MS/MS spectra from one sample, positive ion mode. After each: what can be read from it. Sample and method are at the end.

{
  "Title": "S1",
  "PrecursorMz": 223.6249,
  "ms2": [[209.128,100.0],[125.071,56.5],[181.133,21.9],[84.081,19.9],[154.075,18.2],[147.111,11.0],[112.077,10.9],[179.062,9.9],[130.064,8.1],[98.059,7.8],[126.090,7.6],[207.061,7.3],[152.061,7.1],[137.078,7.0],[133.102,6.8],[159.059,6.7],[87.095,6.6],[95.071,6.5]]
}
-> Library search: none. Formula: undetermined. RT 0.6 min.

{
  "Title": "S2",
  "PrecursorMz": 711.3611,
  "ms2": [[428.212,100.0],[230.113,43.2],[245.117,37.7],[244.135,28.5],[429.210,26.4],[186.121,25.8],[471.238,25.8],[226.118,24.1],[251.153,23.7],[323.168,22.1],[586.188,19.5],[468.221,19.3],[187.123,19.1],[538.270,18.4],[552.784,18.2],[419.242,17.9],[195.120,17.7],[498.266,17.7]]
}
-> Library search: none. Formula: undetermined. RT 4.4 min.

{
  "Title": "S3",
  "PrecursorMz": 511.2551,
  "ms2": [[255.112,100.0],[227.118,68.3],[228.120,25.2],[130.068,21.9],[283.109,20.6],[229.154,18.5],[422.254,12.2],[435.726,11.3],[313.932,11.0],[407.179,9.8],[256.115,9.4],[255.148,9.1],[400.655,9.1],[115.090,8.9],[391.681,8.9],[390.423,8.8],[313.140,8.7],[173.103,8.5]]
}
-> Ion C27H35N4O6+, likely [M+H]+ of C27H34N4O6; structure open. A better scan would help confirm this. Estimated probability 0.90. RT 4.7 min.
Fragment ions: 283.109 = C16H15N2O3+ | 255.148 = C16H19N2O+ | 255.112 = C15H15N2O2+ | 229.154 = C11H21N2O3+ | 227.118 = C14H15N2O+ | 173.103 = C6H13N4O2+

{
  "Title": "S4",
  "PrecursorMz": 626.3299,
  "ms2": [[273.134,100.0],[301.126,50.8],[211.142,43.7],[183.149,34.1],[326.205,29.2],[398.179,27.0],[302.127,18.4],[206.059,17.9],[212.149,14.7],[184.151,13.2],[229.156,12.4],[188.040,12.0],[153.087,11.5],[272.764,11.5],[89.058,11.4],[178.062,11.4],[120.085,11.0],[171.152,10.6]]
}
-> Ion C31H44N7O7+, likely [M+H]+ of C31H43N7O7; structure open. A better scan would help confirm this. Estimated probability 0.77. RT 4.9 min.
Fragment ions: 302.127 = C19H16N3O+ | 212.149 = C9H18N5O+ | 206.059 = C14H8NO+ | 183.149 = C10H19N2O+

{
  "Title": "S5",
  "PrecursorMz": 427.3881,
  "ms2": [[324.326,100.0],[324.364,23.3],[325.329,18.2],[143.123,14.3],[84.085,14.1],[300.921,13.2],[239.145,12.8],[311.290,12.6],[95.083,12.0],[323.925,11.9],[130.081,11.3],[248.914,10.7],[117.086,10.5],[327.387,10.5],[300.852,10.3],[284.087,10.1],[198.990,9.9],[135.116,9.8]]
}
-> Ion formula C25H51N2O3+; adduct and structure open. A better scan would help confirm this. Much of the strong signal is not assigned to this ion. RT 7.4 min.

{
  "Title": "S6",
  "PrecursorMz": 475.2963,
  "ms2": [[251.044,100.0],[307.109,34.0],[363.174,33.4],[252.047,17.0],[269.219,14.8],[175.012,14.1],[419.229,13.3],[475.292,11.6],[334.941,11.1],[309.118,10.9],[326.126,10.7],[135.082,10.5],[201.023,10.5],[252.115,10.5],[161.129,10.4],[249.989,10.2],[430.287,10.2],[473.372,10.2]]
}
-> Ion C28H44O4P+, likely [M+H]+ of C28H43O4P; structure open. Likely class: Organic phosphoric acids and derivatives. Estimated probability 0.73. RT 8.4 min.
Chance of each structure for C28H43O4P [M+H]+: CC(C)(C)CC(C)(C)c1ccc(OP(=O)(O)Oc2ccc(C(C)(C)CC(C)(C)C)cc2)cc1, p=21% | bis(4-tert-butylphenyl) 2-ethylhexyl phosphate, CCCCC(CC)COP(=O)(Oc1ccc(C(C)(C)C)cc1)Oc1ccc(C(C)(C)C)cc1, p=11% | bis(2,4-ditert-butylphenyl) hydrogen phosphate, CC(C)(C)c1ccc(OP(=O)(O)Oc2ccc(C(C)(C)C)cc2C(C)(C)C)c(C(C)(C)C)c1, p=5% | bis(4-octylphenyl) hydrogen phosphate, CCCCCCCCc1ccc(OP(=O)(O)Oc2ccc(CCCCCCCC)cc2)cc1, p=4% | not listed, p=59%
Fragment ions: 475.292 = precursor | 363.174 = C20H28O4P+ loss of C8H16 | 307.109 = C16H20O4P+ loss of C12H24 | 251.044 = C12H12O4P+

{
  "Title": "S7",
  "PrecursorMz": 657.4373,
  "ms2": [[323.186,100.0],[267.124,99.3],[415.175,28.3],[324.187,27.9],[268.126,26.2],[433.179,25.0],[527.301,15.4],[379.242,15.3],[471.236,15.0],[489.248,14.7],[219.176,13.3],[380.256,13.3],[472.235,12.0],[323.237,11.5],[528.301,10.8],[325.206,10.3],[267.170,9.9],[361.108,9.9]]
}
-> Best ion formula, uncertain: C39H61O8+. A better scan would help confirm this. RT 8.5 min.

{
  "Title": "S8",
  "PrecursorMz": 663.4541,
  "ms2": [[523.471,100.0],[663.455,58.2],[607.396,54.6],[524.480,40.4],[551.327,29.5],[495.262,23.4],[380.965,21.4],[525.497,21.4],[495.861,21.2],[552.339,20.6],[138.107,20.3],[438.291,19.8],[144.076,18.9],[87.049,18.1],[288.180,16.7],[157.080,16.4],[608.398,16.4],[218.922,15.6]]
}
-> Ion formula C42H64O4P+; adduct and structure open. A better scan would help confirm this. Much of the strong signal is not assigned to this ion. RT 9.5 min.

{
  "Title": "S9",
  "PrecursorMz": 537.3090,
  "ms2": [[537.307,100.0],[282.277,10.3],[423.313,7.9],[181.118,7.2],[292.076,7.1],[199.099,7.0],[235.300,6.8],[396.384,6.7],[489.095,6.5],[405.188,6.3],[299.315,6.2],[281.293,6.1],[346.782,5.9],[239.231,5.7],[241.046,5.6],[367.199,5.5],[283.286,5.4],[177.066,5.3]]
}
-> Best ion formula, uncertain: C31H47NaO4P+. Another ion of the same compound would help confirm this. RT 9.6 min.

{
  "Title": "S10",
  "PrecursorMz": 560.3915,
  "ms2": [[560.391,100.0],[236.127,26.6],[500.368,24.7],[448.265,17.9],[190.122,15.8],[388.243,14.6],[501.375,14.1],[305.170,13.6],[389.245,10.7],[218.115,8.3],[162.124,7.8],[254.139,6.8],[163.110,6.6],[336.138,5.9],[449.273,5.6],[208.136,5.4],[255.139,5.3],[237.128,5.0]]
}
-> Ion C31H55NNaO6+, likely [M+Na]+ of C31H55NO6; structure open. A better scan would help confirm this. Estimated probability 0.78. RT 9.8 min.
Fragment ions: 560.391 = precursor | 500.368 = C29H51NNaO4+ loss of C2H4O2 | 448.265 = C23H39NNaO6+ loss of C8H16 | 388.243 = C21H35NNaO4+ loss of C10H20O2 | 336.138 = C15H23NNaO6+ | 305.170 = C16H26NaO4+ | 254.139 = C13H20NO4+ | 190.122 = C12H16NO+ | 163.110 = C11H15O+ | 162.124 = C9H17NNa+

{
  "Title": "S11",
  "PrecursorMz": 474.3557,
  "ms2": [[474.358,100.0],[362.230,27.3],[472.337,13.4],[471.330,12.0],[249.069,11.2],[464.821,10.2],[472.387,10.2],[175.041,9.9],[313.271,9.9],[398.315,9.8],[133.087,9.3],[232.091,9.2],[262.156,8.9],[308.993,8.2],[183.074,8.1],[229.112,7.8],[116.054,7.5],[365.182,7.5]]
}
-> Best ion formula, uncertain: C29H48NO4+. A better scan would help confirm this. RT 9.8 min.

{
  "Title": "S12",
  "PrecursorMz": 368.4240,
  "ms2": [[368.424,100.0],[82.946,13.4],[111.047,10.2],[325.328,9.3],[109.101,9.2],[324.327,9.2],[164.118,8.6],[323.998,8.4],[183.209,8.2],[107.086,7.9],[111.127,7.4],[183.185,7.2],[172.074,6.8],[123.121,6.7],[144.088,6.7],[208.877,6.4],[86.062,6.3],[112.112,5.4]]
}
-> Best ion formula, uncertain: C25H54N+. A better scan would help confirm this. RT 9.9 min.

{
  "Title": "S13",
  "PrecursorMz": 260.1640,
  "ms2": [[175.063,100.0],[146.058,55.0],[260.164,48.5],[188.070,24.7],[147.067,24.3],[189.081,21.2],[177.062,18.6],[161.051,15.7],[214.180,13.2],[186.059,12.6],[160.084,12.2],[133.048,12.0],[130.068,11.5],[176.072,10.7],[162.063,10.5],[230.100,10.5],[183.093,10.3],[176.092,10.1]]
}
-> Likely 2-heptyl-3-hydroxy-4(1H)-Quinolone, CCCCCCCc1nc2ccccc2c(O)c1O or a close isomer (C16H21NO2, [M+H]+). RT 9.9 min.

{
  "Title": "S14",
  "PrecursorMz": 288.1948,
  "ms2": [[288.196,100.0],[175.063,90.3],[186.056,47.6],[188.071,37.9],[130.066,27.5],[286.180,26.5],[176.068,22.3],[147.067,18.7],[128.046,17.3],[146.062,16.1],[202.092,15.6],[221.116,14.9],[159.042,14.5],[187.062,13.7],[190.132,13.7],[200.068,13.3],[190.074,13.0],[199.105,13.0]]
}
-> Ion formula C18H26NO2+; adduct and structure open. RT 10.1 min.

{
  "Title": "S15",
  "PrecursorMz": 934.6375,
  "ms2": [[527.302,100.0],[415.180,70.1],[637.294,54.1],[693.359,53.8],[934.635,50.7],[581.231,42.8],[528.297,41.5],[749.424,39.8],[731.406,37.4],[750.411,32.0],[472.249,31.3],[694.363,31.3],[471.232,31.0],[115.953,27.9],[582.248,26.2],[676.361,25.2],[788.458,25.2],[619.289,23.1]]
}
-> Best ion formula, uncertain: C56H88NO10+. Another ion of the same compound would help confirm this. Estimated probability 0.75. RT 10.1 min.
Fragment ions: 934.635 = precursor | 749.424 = C44H61O10+ loss of C12H27N | 693.359 = C40H53O10+ | 637.294 = C36H45O10+ | 581.231 = C32H37O10+ | 528.297 = C30H42NO7+ | 471.232 = C34H31O2+

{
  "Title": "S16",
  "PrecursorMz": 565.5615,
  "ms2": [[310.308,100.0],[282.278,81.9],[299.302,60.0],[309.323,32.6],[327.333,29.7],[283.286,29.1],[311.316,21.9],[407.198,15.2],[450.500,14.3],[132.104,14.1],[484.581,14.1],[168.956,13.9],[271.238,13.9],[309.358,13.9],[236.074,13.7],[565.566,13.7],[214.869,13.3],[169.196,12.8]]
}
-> Tentatively N-[2-(hexadecanoylamino)ethyl]octadecanamide, CCCCCCCCCCCCCCCCCC(=O)NCCNC(=O)CCCCCCCCCCCCCCC or a related isomer (C36H72N2O2, [M+H]+). A better scan would help confirm this. Estimated probability 0.66. RT 10.3 min.
Chance of each structure for C36H72N2O2 [M+H]+: N-[2-(hexadecanoylamino)ethyl]octadecanamide, CCCCCCCCCCCCCCCCCC(=O)NCCNC(=O)CCCCCCCCCCCCCCC, p=66% | not listed, p=34%
Fragment ions: 565.566 = precursor | 450.500 = C31H64N+ loss of C5H9NO2 | 310.308 = C20H40NO+ | 309.323 = C20H41N2+ | 299.302 = C18H39N2O+ | 282.278 = C18H36NO+ | 271.238 = C15H31N2O2+ | 169.196 = C12H25+

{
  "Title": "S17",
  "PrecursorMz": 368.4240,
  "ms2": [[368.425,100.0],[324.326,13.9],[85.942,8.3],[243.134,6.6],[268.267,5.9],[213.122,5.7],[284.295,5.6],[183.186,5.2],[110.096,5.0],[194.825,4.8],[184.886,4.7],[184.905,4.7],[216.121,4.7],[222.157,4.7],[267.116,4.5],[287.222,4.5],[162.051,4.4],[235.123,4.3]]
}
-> Ion formula C25H54N+; adduct and structure open. A better scan would help confirm this. RT 10.4 min.

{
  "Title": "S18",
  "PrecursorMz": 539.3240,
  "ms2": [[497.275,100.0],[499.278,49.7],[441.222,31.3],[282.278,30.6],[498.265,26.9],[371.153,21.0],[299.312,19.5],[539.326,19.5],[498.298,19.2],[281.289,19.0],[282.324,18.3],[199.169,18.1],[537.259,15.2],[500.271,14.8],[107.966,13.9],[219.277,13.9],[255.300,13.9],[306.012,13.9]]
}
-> Ion formula C31H49NaO4P+; adduct and structure open. Another ion of the same compound would help confirm this. Much of the strong signal is not assigned to this ion. RT 10.4 min.

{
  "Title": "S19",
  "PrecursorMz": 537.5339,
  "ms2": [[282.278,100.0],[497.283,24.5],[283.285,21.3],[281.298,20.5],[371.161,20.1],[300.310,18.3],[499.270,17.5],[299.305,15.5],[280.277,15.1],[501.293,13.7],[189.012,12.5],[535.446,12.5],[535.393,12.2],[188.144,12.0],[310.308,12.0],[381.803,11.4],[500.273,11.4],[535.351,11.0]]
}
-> Best ion formula, uncertain: C34H69N2O2+. A better scan would help confirm this. Much of the strong signal is not assigned to this ion. RT 10.5 min.

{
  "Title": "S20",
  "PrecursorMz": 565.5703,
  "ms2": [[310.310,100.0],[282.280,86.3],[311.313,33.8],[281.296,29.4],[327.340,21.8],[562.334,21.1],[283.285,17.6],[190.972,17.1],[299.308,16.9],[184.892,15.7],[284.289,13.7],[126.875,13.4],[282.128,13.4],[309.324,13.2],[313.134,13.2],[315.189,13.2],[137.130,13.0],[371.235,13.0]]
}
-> Ion formula C36H73N2O2+; adduct and structure open. A better scan would help confirm this. Much of the strong signal is not assigned to this ion. RT 10.8 min.

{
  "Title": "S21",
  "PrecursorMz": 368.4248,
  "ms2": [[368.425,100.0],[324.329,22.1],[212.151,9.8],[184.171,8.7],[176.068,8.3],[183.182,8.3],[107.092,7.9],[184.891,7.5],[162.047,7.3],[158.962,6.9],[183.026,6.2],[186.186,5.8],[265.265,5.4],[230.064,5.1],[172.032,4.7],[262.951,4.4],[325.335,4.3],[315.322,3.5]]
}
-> Best ion formula, uncertain: C25H54N+. A better scan would help confirm this. RT 10.9 min.

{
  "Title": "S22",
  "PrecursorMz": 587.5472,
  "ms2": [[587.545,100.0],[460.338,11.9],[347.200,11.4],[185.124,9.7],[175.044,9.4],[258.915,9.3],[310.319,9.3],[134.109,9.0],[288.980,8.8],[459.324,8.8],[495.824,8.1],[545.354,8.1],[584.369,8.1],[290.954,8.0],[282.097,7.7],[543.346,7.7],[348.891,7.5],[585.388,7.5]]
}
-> Best ion formula, uncertain: C36H72N2NaO2+. Another ion of the same compound would help confirm this. RT 10.9 min.

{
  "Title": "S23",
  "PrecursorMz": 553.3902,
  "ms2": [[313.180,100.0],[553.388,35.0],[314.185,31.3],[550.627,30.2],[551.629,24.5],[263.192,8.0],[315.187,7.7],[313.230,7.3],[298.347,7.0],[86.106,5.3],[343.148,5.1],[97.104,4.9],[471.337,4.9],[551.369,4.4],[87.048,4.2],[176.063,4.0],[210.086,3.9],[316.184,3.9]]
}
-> Tentatively vitamin e succinate, Cc1c(C)c2c(c(C)c1OC(=O)CCC(=O)O)CCC(C)(CCCC(C)CCCC(C)CCCC(C)C)O2 or a related isomer (C33H54O5, [M+Na]+). A better scan would help confirm this. Estimated probability 0.52. RT 10.9 min.
Chance of each structure for C33H54O5 [M+Na]+: vitamin e succinate, Cc1c(C)c2c(c(C)c1OC(=O)CCC(=O)O)CCC(C)(CCCC(C)CCCC(C)CCCC(C)C)O2, p=52% | not listed, p=48%
Fragment ions: 553.388 = precursor | 343.148 = C18H24NaO5+ | 313.180 = C20H25O3+

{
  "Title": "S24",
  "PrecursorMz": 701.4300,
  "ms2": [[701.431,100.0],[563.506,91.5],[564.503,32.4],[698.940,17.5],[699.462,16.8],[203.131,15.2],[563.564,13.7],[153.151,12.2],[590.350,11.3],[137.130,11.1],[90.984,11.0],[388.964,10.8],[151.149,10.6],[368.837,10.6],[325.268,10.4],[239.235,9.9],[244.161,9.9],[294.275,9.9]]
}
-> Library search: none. Formula: undetermined. Small ions: 151.149 C11H19+. RT 10.9 min.

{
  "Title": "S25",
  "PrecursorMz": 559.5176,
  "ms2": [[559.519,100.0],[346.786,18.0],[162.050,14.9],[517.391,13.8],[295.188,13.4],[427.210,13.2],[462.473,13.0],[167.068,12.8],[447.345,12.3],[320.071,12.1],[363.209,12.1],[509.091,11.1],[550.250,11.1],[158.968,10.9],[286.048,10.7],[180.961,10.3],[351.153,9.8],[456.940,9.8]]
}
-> Best ion formula, uncertain: C34H68N2NaO2+. Another ion of the same compound would help confirm this. RT 11.1 min.

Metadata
Source given for the study: Homo sapiens
Acquired on: maXis
Preparation in this study: Isolates grown on Todd Hewitt agar plates, extracted and analyzed by LC-MS on a maXis qTOF.
This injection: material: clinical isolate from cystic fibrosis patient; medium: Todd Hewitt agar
Title: CF Strains Todd Hewitt Agar
Keywords: Cystic fibrosis, bacterial isolates
